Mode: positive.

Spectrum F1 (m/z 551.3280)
57.070 26 C4H9+
251.048 7 C12H12O4P+
327.076 84
383.139 70
439.202 100 C26H32O4P+ (C8H16 lost)
495.266 65 C30H40O4P+ (C4H8 lost)
551.327 34 C34H48O4P+ (precursor)
Assignment: Tentatively bis(2,4-ditert-butylphenyl) phenyl phosphate, CC(C)(C)c1ccc(OP(=O)(Oc2ccccc2)Oc2ccc(C(C)(C)C)cc2C(C)(C)C)c(C(C)(C)C)c1 (C34H47O4P, [M+H]+). Likely class: Organic phosphoric acids and derivatives. (p = 0.68). Elutes at 349 s.
Structure candidates for C34H47O4P [M+H]+, most likely first: bis(2,4-ditert-butylphenyl) phenyl phosphate, CC(C)(C)c1ccc(OP(=O)(Oc2ccccc2)Oc2ccc(C(C)(C)C)cc2C(C)(C)C)c(C(C)(C)C)c1 68%; something else 32%

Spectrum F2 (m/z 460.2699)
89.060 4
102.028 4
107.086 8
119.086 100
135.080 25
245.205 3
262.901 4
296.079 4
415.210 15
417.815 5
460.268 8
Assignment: By mass alone: 119.086 C9H11+, 107.086 C8H11+. Formula candidates: C26H38NO6+ 0.14. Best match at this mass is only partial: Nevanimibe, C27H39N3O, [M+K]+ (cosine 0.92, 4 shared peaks). Elutes at 354 s.

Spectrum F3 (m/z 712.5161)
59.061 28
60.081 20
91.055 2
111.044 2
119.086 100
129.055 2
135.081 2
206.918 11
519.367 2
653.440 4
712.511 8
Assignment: By mass alone: 119.086 C9H11+, 60.081 C3H10N+, 59.061 C2H7N2+. Elutes at 367 s.

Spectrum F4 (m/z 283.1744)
89.060 100 C4H9O2+ (piece *CCOCCO)
104.966 4
133.086 51 C6H13O3+ (piece *CCOCCOCCO)
187.004 4
206.778 32
283.175 8 C12H27O7+ (precursor)
Assignment: Likely Hexaethylene glycol, OCCOCCOCCOCCOCCOCCO (C12H26O7, [M+H]+). Likely class: Organooxygen compounds. (p = 0.88). Elutes at 372 s.
Structure candidates for C12H26O7 [M+H]+, most likely first: Hexaethylene glycol, OCCOCCOCCOCCOCCOCCO 88%; something else 12%

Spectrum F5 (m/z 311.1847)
57.070 9 C4H9+
89.892 5
118.872 6
133.085 6
146.930 5
153.054 10 C8H9O3+ (C9H18O2 lost)
181.047 6
191.106 9
209.116 100 C12H17O3+ (C5H10O2 lost)
237.112 74 C13H17O4+ (C4H10O lost)
255.122 34 C13H19O5+ (C4H8 lost)
311.183 31 C17H27O5+ (precursor)
Assignment: C17H27O5+; most likely C17H26O5 as [M+H]+. No structure assigned. (p = 0.82). Elutes at 375 s.

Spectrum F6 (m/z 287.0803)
81.070 12 C6H9+
85.922 3
86.913 3
97.005 16 CH6O3P+ (C8H15O3P lost)
99.081 13 C6H11O+ (C3H10O5P2 lost)
111.021 5 C2H8O3P+ (C7H13O3P lost)
122.926 3
177.067 100 C7H14O3P+ (C2H7O3P lost)
207.214 3
261.983 3
287.080 36 C9H21O6P2+ (precursor)
Assignment: Tentatively CCC1(COP(C)(=O)OC)COP(C)(=O)OC1 or a related isomer (C9H20O6P2, [M+H]+). Likely class: Organooxygen compounds. (p = 0.53). Elutes at 377 s.
Structure candidates for C9H20O6P2 [M+H]+, most likely first: CCC1(COP(C)(=O)OC)COP(C)(=O)OC1 48%; something else 52%

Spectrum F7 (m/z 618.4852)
86.097 21 C5H12N+
104.107 100 C5H14NO+
125.000 6 C2H6O4P+
174.794 3
184.074 20 C5H15NO4P+
284.199 3
305.957 3
417.748 3
618.482 35 C34H69NO6P+ (precursor)
Assignment: The ion is C34H69NO6P+. Likely class: Glycerophospholipids. (p = 0.91). Elutes at 379 s.

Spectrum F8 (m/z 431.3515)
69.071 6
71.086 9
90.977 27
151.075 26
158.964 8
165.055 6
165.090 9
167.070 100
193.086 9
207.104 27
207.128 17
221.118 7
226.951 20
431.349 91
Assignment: Formula candidates: C28H47O3+ 0.70. Under C28H47O3+: assigned ions: 221.118 C13H17O3+, 193.086 C11H13O3+, 167.070 C9H11O3+, 165.090 C10H13O2+, 165.055 C9H9O3+, 151.075 C9H11O2+, 71.086 C5H11+, 69.071 C5H9+. Elutes at 383 s.

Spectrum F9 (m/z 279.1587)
57.071 3
80.948 4
81.071 2
95.086 3
149.023 100 C8H5O3+ (C8H18O lost)
201.045 2
219.056 21
Assignment: C16H23O4+; most likely C16H22O4 as [M+H]+. No structure assigned. Likely class: Benzene and substituted derivatives. (p = 0.98). Elutes at 385 s.
Structure candidates for C16H22O4 [M+H]+, most likely first: Dibutyl phthalate, CCCCOC(=O)c1ccccc1C(=O)OCCCC 30%; Diisobutyl phthalate, CC(C)COC(=O)c1ccccc1C(=O)OCC(C)C 6%; something else 64%

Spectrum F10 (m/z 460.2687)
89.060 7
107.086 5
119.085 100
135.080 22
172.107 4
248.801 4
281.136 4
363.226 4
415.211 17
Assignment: By mass alone: 119.085 C9H11+, 107.086 C8H11+, 89.060 C4H9O2+. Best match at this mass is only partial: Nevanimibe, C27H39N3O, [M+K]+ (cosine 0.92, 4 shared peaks). Elutes at 391 s.

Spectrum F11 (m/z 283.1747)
89.060 100 C4H9O2+ (C8H18O5 lost)
133.086 38 C6H13O3+ (C6H14O4 lost)
134.039 4
166.874 4
247.748 4
265.110 4
Assignment: Tentatively Hexaethylene glycol, OCCOCCOCCOCCOCCOCCO (C12H26O7, [M+H]+). Likely class: Organooxygen compounds. (p = 0.62). Elutes at 407 s.
Structure candidates for C12H26O7 [M+H]+, most likely first: Hexaethylene glycol, OCCOCCOCCOCCOCCOCCO 62%; something else 38%

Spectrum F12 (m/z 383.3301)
71.086 6 C5H11+
81.070 11 C6H9+
95.085 10 C7H11+
298.889 5
383.330 100 C27H43O+ (precursor)
Assignment: Tentatively 3,5-cholestadien-7-one, CC(C)CCCC(C)C1CCC2C3C(=O)C=C4C=CCCC4(C)C3CCC12C or a related isomer (C27H42O, [M+H]+). Likely class: Steroids and steroid derivatives. (p = 0.51). Elutes at 408 s.
Structure candidates, most likely first: 3,5-cholestadien-7-one, CC(C)CCCC(C)C1CCC2C3C(=O)C=C4C=CCCC4(C)C3CCC12C as [M+H]+ 33%; CC(C)CCCC(C)C1CCC2C3C(C=O)=C4C=CCCC4(C)C3CCC12C as [M+H]+ 15%; CC(C)CCCC(C)C1CCC2C3CC=C4C(=O)C=CCC4(C)C3CCC12C as [M+H]+ 7%; 7-Oxocholesterol, CC(C)CCCC(C)C1CCC2C3C(=O)C=C4CC(O)CCC4(C)C3CCC12C as [M+H-H2O]+ 5%; something else 40%

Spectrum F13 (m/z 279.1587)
57.071 3
67.055 2
80.948 5
95.086 2
149.023 100 C8H5O3+ (C8H18O lost)
201.046 2
219.056 18
Assignment: C16H23O4+; most likely C16H22O4 as [M+H]+. No structure assigned. Likely class: Benzene and substituted derivatives. (p = 0.99). Elutes at 411 s.
Structure candidates for C16H22O4 [M+H]+, most likely first: Dibutyl phthalate, CCCCOC(=O)c1ccccc1C(=O)OCCCC 30%; Diisobutyl phthalate, CC(C)COC(=O)c1ccccc1C(=O)OCC(C)C 6%; something else 64%

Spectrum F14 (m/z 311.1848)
57.070 5 C4H9+
89.060 6
99.991 5
153.054 7 C8H9O3+ (C9H18O2 lost)
209.116 100 C12H17O3+ (C5H10O2 lost)
237.112 60 C13H17O4+ (C4H10O lost)
255.122 23
293.174 10 C17H25O4+ (H2O lost)
311.184 19 C17H27O5+ (precursor)
Assignment: C17H27O5+; most likely C17H26O5 as [M+H]+. No structure assigned. (p = 0.83). Elutes at 412 s.

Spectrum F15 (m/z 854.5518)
86.097 16 C5H12N+
125.000 4
184.073 100 C5H15NO4P+
208.770 14
214.750 3
587.868 4
Assignment: A weak lead: PC 38:6;O3, C46H80NO11P, [M+H]+. (p = 0.62). Elutes at 419 s.

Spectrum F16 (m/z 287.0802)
66.935 2
79.055 3
81.070 5 C6H9+
97.005 16 CH6O3P+ (C8H15O3P lost)
99.080 5 C6H11O+ (C3H10O5P2 lost)
119.027 3
135.020 6 C4H8O3P+ (C5H13O3P lost)
177.067 100 C7H14O3P+ (C2H7O3P lost)
196.137 3
204.774 3
208.755 5
208.774 6
287.080 35 C9H21O6P2+ (precursor)
Assignment: Tentatively CCC1(COP(C)(=O)OC)COP(C)(=O)OC1 or a related isomer (C9H20O6P2, [M+H]+). Likely class: Organooxygen compounds. (p = 0.53). Elutes at 419 s.
Structure candidates for C9H20O6P2 [M+H]+, most likely first: CCC1(COP(C)(=O)OC)COP(C)(=O)OC1 47%; something else 53%

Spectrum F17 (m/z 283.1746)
59.966 4
60.900 4
89.060 100 C4H9O2+ (C8H18O5 lost)
91.121 5
133.086 56 C6H13O3+ (C6H14O4 lost)
177.112 6 C8H17O4+ (C4H10O3 lost)
208.760 7
208.782 19
283.176 5 C12H27O7+ (precursor)
Assignment: Likely Hexaethylene glycol, OCCOCCOCCOCCOCCOCCO or a close isomer (C12H26O7, [M+H]+). Likely class: Organooxygen compounds. (p = 0.79). Elutes at 431 s.
Structure candidates for C12H26O7 [M+H]+, most likely first: Hexaethylene glycol, OCCOCCOCCOCCOCCOCCO 45%; something else 55%

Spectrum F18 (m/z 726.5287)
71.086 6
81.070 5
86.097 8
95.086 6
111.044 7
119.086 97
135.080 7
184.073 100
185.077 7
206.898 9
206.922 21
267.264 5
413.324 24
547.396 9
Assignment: By mass alone: 119.086 C9H11+, 95.086 C7H11+, 86.097 C5H12N+, 71.086 C5H11+. Elutes at 438 s.

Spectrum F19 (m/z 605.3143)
74.999 6
117.010 100
276.947 5
575.303 22 C32H49O5P2+ (CH2O lost)
605.313 28 C33H51O6P2+ (precursor)
Assignment: Tentative composition C33H51O6P2+. A better scan would help confirm this. (p = 0.72). Elutes at 440 s.
Structure candidates for C33H50O6P2 [M+H]+, most likely first: Bis (2,4-di-tert-butylphenyl) pentaerythritol diphosphite, CC(C)(C)c1ccc(OP2OCC3(CO2)COP(Oc2ccc(C(C)(C)C)cc2C(C)(C)C)OC3)c(C(C)(C)C)c1 29%; CC(C)(C)c1cccc(C(C)(C)C)c1OP1OCC2(CO1)COP(Oc1c(C(C)(C)C)cccc1C(C)(C)C)OC2 3%; something else 68%

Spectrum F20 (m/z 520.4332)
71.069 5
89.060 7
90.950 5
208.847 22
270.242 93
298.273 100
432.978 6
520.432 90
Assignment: By mass alone: 89.060 C4H9O2+. Formula candidates: C32H58NO4+ 0.45. Elutes at 443 s.

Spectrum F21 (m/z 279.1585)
57.070 3
80.948 7
95.085 3
149.023 100 C8H5O3+ (C8H18O lost)
201.047 3
219.056 17
Assignment: C16H23O4+; most likely C16H22O4 as [M+H]+. No structure assigned. Likely class: Benzene and substituted derivatives. (p = 0.99). Elutes at 447 s.
Structure candidates for C16H22O4 [M+H]+, most likely first: Dibutyl phthalate, CCCCOC(=O)c1ccccc1C(=O)OCCCC 30%; Diisobutyl phthalate, CC(C)COC(=O)c1ccccc1C(=O)OCC(C)C 6%; something else 64%

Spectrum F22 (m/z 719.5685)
86.097 16 C5H12N+
125.000 4 C2H6O4P+
184.073 100 C5H15NO4P+
206.912 14
465.341 10
Assignment: C39H80N2O7P+; most likely C39H79N2O7P as [M+H]+. No structure assigned. (p = 0.84). Elutes at 451 s.

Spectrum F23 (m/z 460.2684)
89.060 5
119.086 100 C9H11+
135.080 18 C9H11O+
206.900 30
415.209 17
443.279 5
Assignment: Tentative composition C26H38NO6+. A better scan would help confirm this. (p = 0.80). Elutes at 451 s.

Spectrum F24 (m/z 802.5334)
67.055 22 C5H7+
71.073 8
79.055 6 C6H7+
81.070 25 C6H9+
86.097 56 C5H12N+
93.070 7 C7H9+
95.086 18 C7H11+
146.981 100 C2H5NaO4P+
184.073 33
207.266 22
219.174 20 C15H23O+
619.464 24
743.452 17
802.532 62 C44H78NNaO8P+ (precursor)
Assignment: Likely the lipid PC 36:5 (C44H78NO8P, [M+Na]+). (p = 0.90). Elutes at 452 s.

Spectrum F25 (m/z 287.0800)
79.054 4
81.070 11 C6H9+
97.005 21 CH6O3P+ (C8H15O3P lost)
99.080 10 C6H11O+ (C3H10O5P2 lost)
111.020 3
125.072 2
135.020 4 C4H8O3P+ (C5H13O3P lost)
142.080 2
143.140 3
157.207 3
177.067 100 C7H14O3P+ (C2H7O3P lost)
212.103 2
230.023 2
287.080 29 C9H21O6P2+ (precursor)
Assignment: Tentatively CCC1(COP(C)(=O)OC)COP(C)(=O)OC1 or a related isomer (C9H20O6P2, [M+H]+). Likely class: Organooxygen compounds. (p = 0.53). Elutes at 455 s.
Structure candidates for C9H20O6P2 [M+H]+, most likely first: CCC1(COP(C)(=O)OC)COP(C)(=O)OC1 48%; something else 52%

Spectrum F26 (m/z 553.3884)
60.025 3
132.856 3
221.244 3
232.018 3
300.841 3
313.180 52 C15H30NaO3S+
540.034 3
553.389 100 C30H58NaO5S+ (precursor)
Assignment: Likely CCCCCCCCCCCCOC(=O)CCSCCC(=O)OCCCCCCC(O)CCCCC or a close isomer (C30H58O5S, [M+Na]+). Likely class: Carboxylic acids and derivatives. Another ion of the same compound would help confirm this. (p = 0.81). Elutes at 461 s.

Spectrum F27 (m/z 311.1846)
57.070 7 C4H9+
69.912 5
83.086 4 C6H11+
93.883 4
106.922 5
111.044 6 C6H7O2+
153.055 9 C8H9O3+ (C9H18O2 lost)
181.123 6 C11H17O2+ (C6H10O3 lost)
186.120 5
191.107 8 C12H15O2+ (C5H12O3 lost)
209.117 100 C12H17O3+ (C5H10O2 lost)
237.112 69 C13H17O4+ (C4H10O lost)
255.123 20 C13H19O5+ (C4H8 lost)
311.182 11 C17H27O5+ (precursor)
Assignment: C17H27O5+; most likely C17H26O5 as [M+H]+. No structure assigned. (p = 0.82). Elutes at 461 s.

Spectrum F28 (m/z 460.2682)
89.060 4
107.085 7 C8H11+
116.897 4
119.085 100 C9H11+
135.080 16 C9H11O+
182.872 4
206.890 19
206.913 8
415.209 6
Assignment: Tentative composition C26H38NO6+. A better scan would help confirm this. (p = 0.80). Elutes at 476 s.

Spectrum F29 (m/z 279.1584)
57.071 3
80.949 6
81.070 3
95.086 2
149.023 100 C8H5O3+ (C8H18O lost)
201.047 3
208.892 5
219.056 15
Assignment: C16H23O4+; most likely C16H22O4 as [M+H]+. No structure assigned. Likely class: Benzene and substituted derivatives. (p = 0.99). Elutes at 477 s.
Structure candidates for C16H22O4 [M+H]+, most likely first: Dibutyl phthalate, CCCCOC(=O)c1ccccc1C(=O)OCCCC 30%; Diisobutyl phthalate, CC(C)COC(=O)c1ccccc1C(=O)OCC(C)C 6%; something else 64%

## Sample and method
Sample origin: Homo sapiens
MS platform: Q-Exactive HF
Study design: Metabolomic and lipidomic profiling of samples from people taking part in intensive mindfulness training retreats. Samples were collected before and after the training to look for molecular changes linked to mindfulness.
Time: after training
Treatment: after mindfulness training
Data set: Metabolomic and lipidomic analysis of mindfulness treatment
